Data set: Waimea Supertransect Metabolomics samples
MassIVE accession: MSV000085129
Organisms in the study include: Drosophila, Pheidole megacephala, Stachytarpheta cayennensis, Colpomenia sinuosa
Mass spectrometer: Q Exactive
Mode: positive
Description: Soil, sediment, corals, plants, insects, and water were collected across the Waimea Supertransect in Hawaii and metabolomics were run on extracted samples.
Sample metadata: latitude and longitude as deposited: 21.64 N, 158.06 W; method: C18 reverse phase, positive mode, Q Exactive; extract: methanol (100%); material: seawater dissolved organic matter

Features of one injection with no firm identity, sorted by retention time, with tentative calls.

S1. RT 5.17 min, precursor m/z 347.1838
(95.0863,29) <C7H11+>,
(107.0861,29) <C8H11+>,
(133.1012,29) <C10H13+>,
(145.1013,28) <C11H13+>,
(199.1128,33) <C14H15O+ loss of C6H12O4>,
(213.1275,29) <C15H17O+ loss of C5H10O4>,
(227.1069,30) <C15H15O2+ loss of C5H12O3>,
(227.1433,32) <C16H19O+ loss of C4H8O4>,
(255.1382,43) <C17H19O2+ loss of C3H8O3>,
(269.1545,38) <C18H21O2+ loss of C2H6O3>,
(287.1287,35) <C17H19O4+ loss of C3H8O>,
(287.1650,42) <C18H23O3+ loss of C2H4O2>,
(315.1230,37),
(315.1594,55) <C19H23O4+ loss of CH4O>,
(315.1959,29),
(329.1751,32) <C20H25O4+ loss of H2O>,
(329.2118,30),
(347.1848,100) <precursor>
Result: Best ion formula, uncertain: C20H27O5+.

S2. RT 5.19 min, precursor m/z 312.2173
(79.0552,10) <C6H7+>,
(81.0707,12) <C6H9+>,
(90.0557,100) <C3H8NO2+>,
(91.0548,6) <C7H7+>,
(93.0706,19) <C7H9+>,
(95.0861,6) <C7H11+>,
(107.0862,14) <C8H11+>,
(109.1019,6) <C8H13+>,
(121.1014,13) <C9H13+ loss of C8H17NO4>,
(163.1485,17) <C12H19+ loss of C5H11NO4>,
(205.1595,8) <C14H21O+ loss of C3H9NO3>,
(217.1230,7) <C14H17O2+ loss of C3H13NO2>,
(230.1405,7) <C11H20NO4+ loss of C6H10>,
(235.1336,11) <C14H19O3+ loss of C3H11NO>,
(263.1285,8),
(277.2169,5),
(294.2066,9) <C17H28NO3+ loss of H2O>,
(295.1539,7)
Result: Ion C17H30NO4+, likely [M+H]+ of C17H29NO4; structure open. Class: Carboxylic acids and derivatives.

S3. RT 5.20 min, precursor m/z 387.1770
(83.0501,19) <C5H7O+>,
(93.0706,18) <C7H9+>,
(95.0861,25) <C7H11+>,
(107.0861,26) <C8H11+>,
(119.0860,25) <C9H11+>,
(123.0810,22) <C8H11O+>,
(135.0807,25) <C9H11O+>,
(161.0967,21) <C11H13O+>,
(175.0159,42),
(295.1342,19) <C19H19O3+ loss of CH9NaO3>,
(309.1486,18),
(309.1855,20),
(327.1969,18),
(331.1304,76),
(355.1553,30),
(355.1917,34),
(369.2067,23),
(387.1781,100) <precursor>
Result: Best ion formula, uncertain: C20H28NaO6+. Class: Prenol lipids.

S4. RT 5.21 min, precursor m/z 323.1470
(119.0856,8) <C9H11+>,
(133.1013,7) <C10H13+ loss of C5H11NaO6>,
(161.0965,7) <C11H13O+ loss of C4H11NaO5>,
(171.1169,7) <C13H15+ loss of C2H9NaO6>,
(203.1439,7) <C14H19O+ loss of CH5NaO5>,
(217.1225,8) <C14H17O2+ loss of CH7NaO4>,
(231.1027,7) <C14H15O3+ loss of CH9NaO3>,
(231.1383,21) <C15H19O2+ loss of H5NaO4>,
(245.1534,7),
(249.1491,7) <C15H21O3+ loss of H3NaO3>,
(251.1255,20) <C12H20NaO4+ loss of C3H4O2>,
(259.1333,7),
(263.1283,9) <C15H19O4+ loss of H5NaO2>,
(263.1645,10),
(273.1488,8),
(291.1229,10) <C14H20NaO5+ loss of CH4O>,
(291.1592,10),
(323.1470,100) <precursor>
Result: Best ion formula, uncertain: C15H24NaO6+. A better scan would help confirm this.

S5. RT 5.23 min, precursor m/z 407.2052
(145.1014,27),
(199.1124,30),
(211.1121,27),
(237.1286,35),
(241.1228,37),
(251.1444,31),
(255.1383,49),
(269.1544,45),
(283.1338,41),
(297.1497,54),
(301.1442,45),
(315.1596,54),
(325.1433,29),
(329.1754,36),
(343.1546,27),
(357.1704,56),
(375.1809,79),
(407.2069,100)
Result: Reads as calcium adduct ion (CaC14H36N2O7Na+).

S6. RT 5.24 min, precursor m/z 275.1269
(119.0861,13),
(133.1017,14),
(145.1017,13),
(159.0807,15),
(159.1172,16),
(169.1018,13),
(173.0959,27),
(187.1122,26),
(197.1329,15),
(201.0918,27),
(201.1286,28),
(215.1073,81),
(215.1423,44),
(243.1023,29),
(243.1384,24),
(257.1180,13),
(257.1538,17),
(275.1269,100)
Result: Precursor loses H2O to 257.1180, CH4O to 243.1023, C2H4O2 to 215.1073. By mass alone: 169.1018 C13H13+, 159.1172 C12H15+, 145.1017 C11H13+, 133.1017 C10H13+, 119.0861 C9H11+.

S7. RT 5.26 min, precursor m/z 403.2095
(81.0706,22) <C6H9+>,
(93.0704,26) <C7H9+>,
(119.0861,26) <C9H11+>,
(121.1016,24) <C9H13+>,
(123.0812,22) <C8H11O+>,
(227.1428,31) <C16H19O+ loss of C7H12O5>,
(233.1538,46) <C15H21O2+ loss of C8H10O4>,
(265.1595,23) <C19H21O+ loss of C4H10O5>,
(273.1496,24) <C17H21O3+ loss of C6H10O3>,
(283.1685,31),
(307.1693,22) <C21H23O2+ loss of C2H8O4>,
(311.1649,32) <C20H23O3+ loss of C3H8O3>,
(325.1805,27) <C21H25O3+ loss of C2H6O3>,
(329.1755,90) <C20H25O4+ loss of C3H6O2>,
(353.1756,70) <C22H25O4+ loss of CH6O2>,
(371.1862,68) <C22H27O5+ loss of CH4O>,
(385.1993,36),
(403.2128,100) <precursor>
Result: Ion formula C23H31O6+; adduct and structure open. A better scan would help confirm this.

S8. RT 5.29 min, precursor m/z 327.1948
(81.0705,16) <C6H9+>,
(85.1018,36) <C6H13+>,
(93.0706,13) <C7H9+>,
(95.0862,16) <C7H11+>,
(103.0759,100) <C5H11O2+>,
(107.0860,12) <C8H11+>,
(113.0965,33) <C7H13O+>,
(121.1014,21) <C9H13+>,
(139.1121,16) <C9H15O+ loss of C5H17O5P>,
(149.0964,15) <C10H13O+ loss of C4H19O5P>,
(215.0683,24) <C6H16O6P+ loss of C8H16>,
(223.1125,17),
(252.1149,35),
(253.1221,14) <C10H22O5P+ loss of C4H10O>,
(267.1382,53),
(277.2165,35),
(295.2268,20),
(327.1963,17) <precursor>
Result: Best ion formula, uncertain: C14H32O6P+.

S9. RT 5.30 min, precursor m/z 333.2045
(95.0861,50) <C7H11+>,
(107.0860,39) <C8H11+>,
(109.1016,37) <C8H13+>,
(113.0602,41) <C6H9O2+>,
(119.0861,39) <C9H11+>,
(123.1171,65) <C9H15+>,
(135.1170,44) <C10H15+ loss of C10H14O4>,
(149.0961,41) <C10H13O+ loss of C10H16O3>,
(213.1279,49) <C15H17O+ loss of C5H12O3>,
(227.1065,51),
(241.1226,53),
(255.1386,46) <C17H19O2+ loss of C3H10O2>,
(259.1329,43) <C16H19O3+ loss of C4H10O>,
(273.1491,64) <C17H21O3+ loss of C3H8O>,
(297.1853,58) <C20H25O2+ loss of 2 H2O>,
(301.1440,65),
(315.1961,100) <C20H27O3+ loss of H2O>,
(333.2066,96) <precursor>
Result: Ion formula C20H29O4+; adduct and structure open. A better scan would help confirm this.

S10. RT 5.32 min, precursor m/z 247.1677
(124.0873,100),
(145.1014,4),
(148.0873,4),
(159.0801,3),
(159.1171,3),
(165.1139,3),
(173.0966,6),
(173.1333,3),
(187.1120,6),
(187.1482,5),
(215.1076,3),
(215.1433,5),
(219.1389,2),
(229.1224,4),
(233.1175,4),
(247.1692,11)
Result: Ion formula C16H23O2+; adduct and structure open.

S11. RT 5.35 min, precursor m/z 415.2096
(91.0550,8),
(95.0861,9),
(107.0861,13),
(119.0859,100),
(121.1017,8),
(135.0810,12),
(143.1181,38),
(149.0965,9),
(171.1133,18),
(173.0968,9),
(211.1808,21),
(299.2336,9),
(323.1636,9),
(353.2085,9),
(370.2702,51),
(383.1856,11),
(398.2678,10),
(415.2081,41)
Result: Ion C22H32NaO6+, likely [M+Na]+ of C22H32O6; structure open.

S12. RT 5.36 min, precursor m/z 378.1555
(83.0498,17) <C5H7O+>,
(95.0862,11) <C7H11+>,
(99.0445,11) <C5H7O2+>,
(123.1173,13) <C9H15+>,
(125.0236,11) <C6H5O3+>,
(149.0601,22) <C9H9O2+>,
(168.0657,49) <C8H10NO3+>,
(184.0974,11) <C9H14NO3+ loss of C10H10O4>,
(212.0923,29) <C10H14NO4+ loss of C9H10O3>,
(272.1292,12) <C16H18NO3+ loss of C3H6O4>,
(283.1701,13),
(311.1637,13),
(329.1382,15),
(329.1757,27),
(343.1916,15),
(360.1454,12) <C19H22NO6+ loss of H2O>,
(361.2014,19),
(378.1552,100) <precursor>
Result: Best ion formula, uncertain: C19H24NO7+.

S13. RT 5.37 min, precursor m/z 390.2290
(81.0711,13) <C6H9+>,
(93.0709,13) <C7H9+>,
(95.0864,11) <C7H11+>,
(107.0866,11) <C8H11+>,
(109.1018,10) <C8H13+>,
(123.1180,10) <C9H15+>,
(133.1021,10) <C10H13+>,
(147.1176,12) <C11H15+>,
(149.0968,10) <C10H13O+>,
(151.1127,18) <C10H15O+>,
(213.1286,11) <C15H17O+ loss of C7H15NO4>,
(231.1391,10) <C15H19O2+ loss of C7H13NO3>,
(313.1445,12) <C19H21O4+ loss of C3H11NO>,
(344.2245,18) <C21H30NO3+ loss of CH2O2>,
(346.2383,100) <C21H32NO3+ loss of CO2>,
(355.1916,14) <C22H27O4+ loss of H2O + NH3>,
(355.2295,12),
(373.2005,10)
Result: Best ion formula, uncertain: C22H32NO5+.

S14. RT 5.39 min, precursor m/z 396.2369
(93.0708,15) <C7H9+>,
(95.0865,15) <C7H11+>,
(107.0865,15) <C8H11+>,
(119.0865,16) <C9H11+>,
(121.1023,15) <C9H13+>,
(145.1020,16) <C11H13+>,
(173.1326,21) <C13H17+>,
(215.1441,16) <C15H19O+ loss of C6H15NO5>,
(233.1556,16) <C15H21O2+ loss of C6H13NO4>,
(255.1398,17),
(269.1542,22) <C18H21O2+ loss of C3H13NO4>,
(287.1658,15) <C18H23O3+ loss of C3H11NO3>,
(301.1796,31) <C19H25O3+ loss of C2H9NO3>,
(315.1608,16) <C19H23O4+ loss of C2H11NO2>,
(329.1765,24) <C20H25O4+ loss of CH9NO2>,
(347.1859,100) <C20H27O5+ loss of CH7NO>,
(361.1999,20),
(379.2130,35) <C21H31O6+ loss of NH3>
Result: Best ion formula, uncertain: C21H34NO6+.

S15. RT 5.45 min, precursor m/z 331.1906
(81.0707,21) <C6H9+>,
(123.1170,28) <C9H15+>,
(131.0858,22) <C10H11+>,
(133.1018,27) <C10H13+ loss of C10H14O4>,
(211.1123,23) <C15H15O+ loss of C5H12O3>,
(225.1280,21) <C16H17O+ loss of C4H10O3>,
(239.1179,76),
(253.1595,21) <C18H21O+ loss of C2H6O3>,
(257.1178,22) <C16H17O3+ loss of C4H10O>,
(267.1123,22),
(271.1410,39),
(271.1710,36) <C18H23O2+ loss of C2H4O2>,
(285.1854,21) <C19H25O2+ loss of CH2O2>,
(299.1379,100),
(299.1665,21) <C19H23O3+ loss of CH4O>,
(313.1800,44) <C20H25O3+ loss of H2O>,
(313.2171,22),
(331.1905,66) <precursor>
Result: Ion formula C20H27O4+; adduct and structure open.
